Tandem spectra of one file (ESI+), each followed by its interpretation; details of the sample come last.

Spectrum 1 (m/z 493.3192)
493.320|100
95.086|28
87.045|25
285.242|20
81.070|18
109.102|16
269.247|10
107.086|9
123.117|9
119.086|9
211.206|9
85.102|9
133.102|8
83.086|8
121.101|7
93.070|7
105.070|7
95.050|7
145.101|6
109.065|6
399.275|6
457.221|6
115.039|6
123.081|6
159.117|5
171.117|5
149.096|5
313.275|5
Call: Fragments with one fitting formula: 171.117 C13H15+, 159.117 C12H15+, 149.096 C10H13O+, 145.101 C11H13+, 133.102 C10H13+, 123.117 C9H15+, 123.081 C8H11O+, 121.101 C9H13+, 119.086 C9H11+, 115.039 C5H7O3+, 109.102 C8H13+, 109.065 C7H9O+, 107.086 C8H11+, 105.070 C8H9+, 95.086 C7H11+, 95.050 C6H7O+, 93.070 C7H9+, 87.045 C4H7O2+, 85.102 C6H13+, 83.086 C6H11+, 81.070 C6H9+. No formula scored well. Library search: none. Eluted at 608 s.

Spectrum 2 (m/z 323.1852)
152.082|100
151.075|87 = C9H11O2+
153.086|79
291.158|63
178.094|52
231.138|49 = C15H19O2+
263.164|48 = C16H23O3+
137.060|36 = C8H9O2+
213.128|36 = C15H17O+
177.091|34 = C11H13O2+
171.117|33 = C13H15+
133.101|32 = C10H13+
185.133|32 = C14H17+
246.157|32
107.086|31 = C8H11+
259.132|29
157.101|29 = C12H13+
245.154|28 = C16H21O2+
119.086|28 = C9H11+
217.122|28 = C14H17O2+
121.101|28 = C9H13+
189.127|27 = C13H17O+
95.086|26 = C7H11+
249.150|26 = C15H21O3+
138.063|26
109.102|26 = C8H13+
81.071|25 = C6H9+
143.086|25 = C11H11+
Call: Likely formula C18H26O5 ([M+H]+, ion C18H27O5+). Eluted at 610 s.

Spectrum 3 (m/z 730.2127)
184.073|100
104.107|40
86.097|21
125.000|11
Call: Fragments with one fitting formula: 104.107 C5H14NO+, 86.097 C5H12N+. Possible markers: 104.107 (choline). No formula scored well. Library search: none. Eluted at 610 s.

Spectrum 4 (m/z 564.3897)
104.107|100 = C5H14NO+
564.389|68 = C32H54NO7+ (precursor)
132.102|22 = C6H14NO2+
86.097|5 = C5H12N+
95.086|4 = C7H11+
Call: Best ion formula, uncertain: C32H54NO7+. This ion alone may not settle the call. Eluted at 610 s.

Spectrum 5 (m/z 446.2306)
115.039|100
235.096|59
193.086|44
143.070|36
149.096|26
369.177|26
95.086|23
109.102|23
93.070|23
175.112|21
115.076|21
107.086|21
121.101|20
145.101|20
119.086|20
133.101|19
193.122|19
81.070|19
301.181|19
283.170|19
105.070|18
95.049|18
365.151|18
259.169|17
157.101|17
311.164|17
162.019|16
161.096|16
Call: Fragments with one fitting formula: 157.101 C12H13+, 145.101 C11H13+, 143.070 C7H11O3+, 133.101 C10H13+, 121.101 C9H13+, 119.086 C9H11+, 115.076 C6H11O2+, 115.039 C5H7O3+, 109.102 C8H13+, 107.086 C8H11+, 105.070 C8H9+, 95.086 C7H11+, 95.049 C6H7O+, 93.070 C7H9+, 81.070 C6H9+. No formula scored well. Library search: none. Eluted at 611 s.

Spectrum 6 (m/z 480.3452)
339.289|100 = C21H39O3+
104.107|52 = C5H14NO+
95.086|14 = C7H11+
81.070|10 = C6H9+
83.086|10 = C6H11+
109.101|9 = C8H13+
121.101|8 = C9H13+
97.102|8 = C7H13+
184.073|7 = C5H15NO4P+
135.117|7 = C10H15+
107.086|6 = C8H11+
93.070|5 = C7H9+
125.000|5 = C2H6O4P+
86.097|5 = C5H12N+
Call: Likely the lipid LPE O-19:1 (C24H50NO6P, [M+H]+). Eluted at 611 s.

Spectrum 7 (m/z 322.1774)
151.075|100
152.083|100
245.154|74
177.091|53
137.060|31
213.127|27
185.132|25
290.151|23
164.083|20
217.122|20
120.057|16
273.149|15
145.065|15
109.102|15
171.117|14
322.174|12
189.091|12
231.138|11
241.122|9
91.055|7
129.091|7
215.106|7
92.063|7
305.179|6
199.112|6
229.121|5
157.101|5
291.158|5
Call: Precursor loses CH4O to 290.151. Fragments with one fitting formula: 171.117 C13H15+, 145.065 C10H9O+, 129.091 C7H13O2+, 109.102 C8H13+, 91.055 C7H7+. No formula scored well. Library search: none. Eluted at 612 s.

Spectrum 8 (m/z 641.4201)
549.357|100
221.155|88 = C14H21O2+
641.421|83 = C42H57O5+ (precursor)
157.101|76 = C12H13+
119.086|71 = C9H11+
165.091|69 = C10H13O2+
121.101|68 = C9H13+
203.143|68 = C14H19O+
107.086|62 = C8H11+
215.143|60 = C15H19O+
171.117|60 = C13H15+
145.101|58 = C11H13+
159.117|51 = C12H15+
149.096|49 = C10H13O+
133.101|49 = C10H13+
105.070|48 = C8H9+
143.086|45 = C11H11+
93.070|43 = C7H9+
183.117|43 = C14H15+
169.101|42 = C13H13+
197.132|42 = C15H17+
147.081|39 = C10H11O+
209.133|37 = C16H17+
131.086|36 = C10H11+
151.075|36 = C9H11O2+
223.149|35 = C17H19+
195.117|34 = C15H15+
95.086|28 = C7H11+
Call: Composition C42H57O5+; not identified further. Class: Prenol lipids. Eluted at 612 s.
Possible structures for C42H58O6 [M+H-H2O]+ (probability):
  0.23 Fucoxanthin, CC(=O)OC1CC(C)(C)C(=C=CC(C)=CC=CC(C)=CC=CC=C(C)C=CC=C(C)C(=O)CC23OC2(C)CC(O)CC3(C)C)C(C)(O)C1
  0.77 none of these

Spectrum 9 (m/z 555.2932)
155.010|100 = C3H8O5P+
313.273|82
98.985|33 = H4O4P+
95.086|21 = C7H11+
81.070|15 = C6H9+
109.101|14 = C8H13+
276.973|13
277.975|11
83.086|10 = C6H11+
85.102|9 = C6H13+
93.070|9 = C7H9+
119.086|9 = C9H11+
95.050|9 = C6H7O+
133.101|8 = C10H13+
107.086|8 = C8H11+
81.034|7 = C5H5O+
121.101|7 = C9H13+
91.055|7 = C7H7+
239.237|7 = C16H31O+
123.117|7 = C9H15+
317.063|6
109.065|6 = C7H9O+
97.065|6 = C6H9O+
105.070|6 = C8H9+
147.080|6 = C10H11O+
131.086|6 = C10H11+
79.055|5 = C6H7+
135.117|5 = C10H15+
Call: Likely the lipid LPI 16:0 (C25H49O12P, [M+H-H2O]+). Eluted at 612 s.

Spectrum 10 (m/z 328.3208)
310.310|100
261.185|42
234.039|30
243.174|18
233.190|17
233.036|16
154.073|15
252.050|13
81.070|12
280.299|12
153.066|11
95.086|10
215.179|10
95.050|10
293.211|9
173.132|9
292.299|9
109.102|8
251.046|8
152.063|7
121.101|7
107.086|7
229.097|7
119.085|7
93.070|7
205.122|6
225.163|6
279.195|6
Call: Composition C20H42NO2+; not identified further. Eluted at 613 s.

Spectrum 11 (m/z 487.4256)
147.113|100 = C6H15N2O2+
419.363|97 = C26H47N2O2+
487.426|77 = C31H55N2O2+ (precursor)
114.092|54 = C6H12NO+
215.175|53 = C11H23N2O2+
95.086|45 = C7H11+
81.070|41 = C6H9+
107.086|41 = C8H11+
109.101|39 = C8H13+
133.101|34 = C10H13+
121.101|33 = C9H13+
93.070|32 = C7H9+
137.133|28 = C10H17+
119.085|28 = C9H11+
123.080|26 = C8H11O+
130.086|24 = C6H12NO2+
95.050|24 = C6H7O+
135.117|23 = C10H15+
145.101|23 = C11H13+
131.086|22 = C10H11+
197.165|22 = C11H21N2O+
171.118|22 = C13H15+
109.065|21 = C7H9O+
105.070|21 = C8H9+
123.117|20 = C9H15+
149.096|20 = C10H13O+
149.133|19 = C11H17+
79.055|18 = C6H7+
Call: Best ion formula, uncertain: C31H55N2O2+. Eluted at 615 s.

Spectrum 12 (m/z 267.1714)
98.985|100 = H4O4P+
235.169|54
207.174|28
211.132|23
95.086|22 = C7H11+
133.101|19 = C10H13+
147.117|17 = C11H15+
191.143|17
109.101|16 = C8H13+
267.171|16 = C12H28O4P+ (precursor)
119.086|15 = C9H11+
81.070|14 = C6H9+
107.086|14 = C8H11+
193.122|13
93.070|13 = C7H9+
135.117|13 = C10H15+
109.065|12 = C7H9O+
235.134|11
207.138|11
189.164|11
121.101|11 = C9H13+
249.185|11
207.117|11
155.070|10
175.112|10
207.101|10
193.158|9
137.059|9
Call: Likely formula C12H27O4P ([M+H]+, ion C12H28O4P+). Eluted at 615 s.
Possible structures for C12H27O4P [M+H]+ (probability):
  0.16 Tributyl phosphate, CCCCOP(=O)(OCCCC)OCCCC
  0.84 none of these

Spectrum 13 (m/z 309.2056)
221.117|100 = C13H17O3+
115.039|90 = C5H7O3+
85.029|87 = C4H5O2+
175.112|33 = C12H15O+
253.143|19
193.122|17 = C12H17O2+
87.045|15 = C4H7O2+
203.106|12
161.096|11 = C11H13O+
165.054|10 = C9H9O3+
309.207|9 = C18H29O4+ (precursor)
133.101|9 = C10H13+
277.180|5 = C17H25O3+
137.060|4 = C8H9O2+
249.185|4 = C16H25O2+
119.086|4 = C9H11+
Call: Likely formula C18H28O4 ([M+H]+, ion C18H29O4+). Eluted at 616 s.

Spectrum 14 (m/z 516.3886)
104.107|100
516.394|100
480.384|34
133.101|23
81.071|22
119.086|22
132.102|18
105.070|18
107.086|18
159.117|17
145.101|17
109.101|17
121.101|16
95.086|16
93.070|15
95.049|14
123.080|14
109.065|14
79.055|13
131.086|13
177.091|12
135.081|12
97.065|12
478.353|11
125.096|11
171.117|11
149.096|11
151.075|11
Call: Fragments with one fitting formula: 171.117 C13H15+, 159.117 C12H15+, 149.096 C10H13O+, 145.101 C11H13+, 135.081 C9H11O+, 133.101 C10H13+, 132.102 C6H14NO2+, 131.086 C10H11+, 125.096 C8H13O+, 123.080 C8H11O+, 121.101 C9H13+, 119.086 C9H11+, 109.101 C8H13+, 109.065 C7H9O+, 107.086 C8H11+, 105.070 C8H9+, 104.107 C5H14NO+, 97.065 C6H9O+, 95.086 C7H11+, 95.049 C6H7O+, 93.070 C7H9+, 79.055 C6H7+. Possible markers: 104.107 (choline). No formula scored well. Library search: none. Eluted at 617 s.

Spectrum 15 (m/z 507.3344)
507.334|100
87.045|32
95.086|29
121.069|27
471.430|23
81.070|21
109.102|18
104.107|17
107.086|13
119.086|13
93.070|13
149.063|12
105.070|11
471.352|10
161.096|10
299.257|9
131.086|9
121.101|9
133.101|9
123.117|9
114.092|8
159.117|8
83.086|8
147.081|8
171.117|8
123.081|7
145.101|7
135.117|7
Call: Fragments with one fitting formula: 171.117 C13H15+, 159.117 C12H15+, 145.101 C11H13+, 135.117 C10H15+, 131.086 C10H11+, 123.117 C9H15+, 123.081 C8H11O+, 121.101 C9H13+, 119.086 C9H11+, 114.092 C6H12NO+, 109.102 C8H13+, 107.086 C8H11+, 105.070 C8H9+, 104.107 C5H14NO+, 95.086 C7H11+, 93.070 C7H9+, 87.045 C4H7O2+, 83.086 C6H11+, 81.070 C6H9+. Possible markers: 104.107 (choline). No formula scored well. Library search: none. Eluted at 618 s.

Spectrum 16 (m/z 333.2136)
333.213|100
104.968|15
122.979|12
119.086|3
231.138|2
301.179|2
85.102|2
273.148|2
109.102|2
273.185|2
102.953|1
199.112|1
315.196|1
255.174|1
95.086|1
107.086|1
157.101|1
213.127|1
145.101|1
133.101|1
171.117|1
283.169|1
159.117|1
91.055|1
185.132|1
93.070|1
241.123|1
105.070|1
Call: Fragments with one fitting formula: 133.101 C10H13+, 119.086 C9H11+, 109.102 C8H13+, 107.086 C8H11+, 105.070 C8H9+, 95.086 C7H11+, 93.070 C7H9+, 91.055 C7H7+, 85.102 C6H13+. No formula scored well. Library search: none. Eluted at 619 s.

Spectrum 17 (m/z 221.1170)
161.096|100 = C11H13O+
165.055|90 = C9H9O3+
221.117|80 = C13H17O3+ (precursor)
179.107|69 = C11H15O2+
175.112|23 = C12H15O+
203.107|22 = C13H15O2+
137.060|16 = C8H9O2+
193.122|4 = C12H17O2+
133.101|4 = C10H13+
Call: Likely formula C13H16O3 ([M+H]+, ion C13H17O3+). Eluted at 621 s.
Possible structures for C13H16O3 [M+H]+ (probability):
  0.29 CC(=O)C=CC12OC1(C)C=CC(=O)C2(C)C
  0.05 7-tert-butyl-1-oxaspiro[4.5]deca-6,9-diene-2,8-dione, CC(C)(C)C1=CC2(C=CC1=O)CCC(=O)O2
  0.66 none of these

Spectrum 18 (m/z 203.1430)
203.143|100 = C14H19O+ (precursor)
185.132|31 = C14H17+
170.109|14 = C13H14+•
161.096|13 = C11H13O+
157.101|6 = C12H13+
119.086|4 = C9H11+
161.132|3 = C12H17+
175.112|3 = C12H15O+
133.101|2 = C10H13+
143.085|2 = C11H11+
Call: Likely formula C14H18O ([M+H]+, ion C14H19O+). Eluted at 622 s.

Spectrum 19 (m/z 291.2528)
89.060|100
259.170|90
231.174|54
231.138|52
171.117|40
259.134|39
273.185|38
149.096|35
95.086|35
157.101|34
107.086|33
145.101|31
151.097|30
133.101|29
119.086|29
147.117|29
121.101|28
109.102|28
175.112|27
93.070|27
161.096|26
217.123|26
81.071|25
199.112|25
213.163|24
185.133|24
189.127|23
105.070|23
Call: [M+H]+ of C16H34O4; a weak lead is 2-[2-(2-decoxyethoxy)ethoxy]ethanol, CCCCCCCCCCOCCOCCOCCO or something close to it. Eluted at 622 s.

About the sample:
Source given for the study: environmental samples
Mass spectrometer: Q Exactive
Preparation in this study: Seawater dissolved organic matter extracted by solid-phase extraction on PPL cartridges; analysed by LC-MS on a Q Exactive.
Sample: material: seawater dissolved organic matter; extract: solid-phase extraction, PPL cartridge; setting: California Current Ecosystem, open ocean
Study: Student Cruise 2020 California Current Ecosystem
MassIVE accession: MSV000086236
